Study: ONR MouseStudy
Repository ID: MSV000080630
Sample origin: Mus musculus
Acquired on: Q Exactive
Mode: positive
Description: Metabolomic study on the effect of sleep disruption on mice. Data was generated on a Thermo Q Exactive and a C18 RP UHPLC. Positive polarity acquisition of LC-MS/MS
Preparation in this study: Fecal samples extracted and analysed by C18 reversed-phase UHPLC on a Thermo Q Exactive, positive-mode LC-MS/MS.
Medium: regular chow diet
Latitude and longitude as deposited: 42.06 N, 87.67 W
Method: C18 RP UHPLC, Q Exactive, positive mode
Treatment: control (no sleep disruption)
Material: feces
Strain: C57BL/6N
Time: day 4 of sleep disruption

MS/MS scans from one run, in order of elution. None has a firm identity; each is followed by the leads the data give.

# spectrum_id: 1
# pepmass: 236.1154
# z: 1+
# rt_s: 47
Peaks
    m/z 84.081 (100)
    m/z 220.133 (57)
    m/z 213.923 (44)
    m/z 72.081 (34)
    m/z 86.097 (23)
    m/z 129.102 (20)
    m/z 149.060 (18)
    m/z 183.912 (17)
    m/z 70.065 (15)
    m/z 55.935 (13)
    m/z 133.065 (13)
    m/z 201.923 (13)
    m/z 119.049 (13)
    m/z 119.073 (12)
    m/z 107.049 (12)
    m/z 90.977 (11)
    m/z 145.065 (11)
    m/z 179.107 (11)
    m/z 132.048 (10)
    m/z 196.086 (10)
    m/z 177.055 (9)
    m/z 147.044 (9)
Small ions: 86.097 C5H12N+, 84.081 C5H10N+, 72.081 C4H10N+, 70.065 C4H8N+. Possible markers: 86.097 (leucine or isoleucine immonium), 84.081 (lysine or pipecolate immonium). No formula scored well. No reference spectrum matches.

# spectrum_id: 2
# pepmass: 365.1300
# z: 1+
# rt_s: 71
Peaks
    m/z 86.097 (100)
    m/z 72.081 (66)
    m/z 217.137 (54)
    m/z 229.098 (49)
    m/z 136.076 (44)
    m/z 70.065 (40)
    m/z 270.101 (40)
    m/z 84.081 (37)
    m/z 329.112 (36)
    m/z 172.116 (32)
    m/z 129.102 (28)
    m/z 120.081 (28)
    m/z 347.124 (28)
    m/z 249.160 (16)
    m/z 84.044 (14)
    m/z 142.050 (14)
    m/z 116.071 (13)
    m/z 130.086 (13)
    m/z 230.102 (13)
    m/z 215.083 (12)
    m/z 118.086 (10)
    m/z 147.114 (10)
Small ions: 142.050 C6H8NO3+, 120.081 C8H10N+, 118.086 C5H12NO2+, 116.071 C5H10NO2+, 86.097 C5H12N+, 84.081 C5H10N+, 84.044 C4H6NO+, 72.081 C4H10N+, 70.065 C4H8N+. Possible markers: 120.081 (phenylalanine immonium), 86.097 (leucine or isoleucine immonium), 84.081 (lysine or pipecolate immonium). No formula scored well. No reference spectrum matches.

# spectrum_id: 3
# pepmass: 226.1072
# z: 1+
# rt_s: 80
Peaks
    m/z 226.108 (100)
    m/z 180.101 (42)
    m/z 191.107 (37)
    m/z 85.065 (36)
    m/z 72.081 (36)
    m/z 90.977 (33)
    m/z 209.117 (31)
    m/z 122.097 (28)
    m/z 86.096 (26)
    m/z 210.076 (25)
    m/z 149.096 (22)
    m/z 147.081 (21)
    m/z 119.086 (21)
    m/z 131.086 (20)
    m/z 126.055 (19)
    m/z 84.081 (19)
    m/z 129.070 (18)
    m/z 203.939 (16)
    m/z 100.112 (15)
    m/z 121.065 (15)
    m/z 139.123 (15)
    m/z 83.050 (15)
Likely formula C11H15NO4 ([M+H]+, ion C11H16NO4+). (p = 0.75).
Assigned peaks: 226.108 = C11H16NO4+ precursor; 210.076 = C10H12NO4+ (loss of CH4); 180.101 = C10H14NO2+ (loss of CH2O2); 149.096 = C10H13O+ (loss of CH3NO3); 147.081 = C10H11O+ (loss of CH5NO3); 131.086 = C10H11+ (loss of CH5NO4); 129.070 = C10H9+ (loss of CH7NO4); 126.055 = C6H8NO2+; 122.097 = C8H12N+; 121.065 = C8H9O+; 119.086 = C9H11+; 86.096 = C5H12N+; 85.065 = C5H9O+; 84.081 = C5H10N+; 83.050 = C5H7O+; 72.081 = C4H10N+
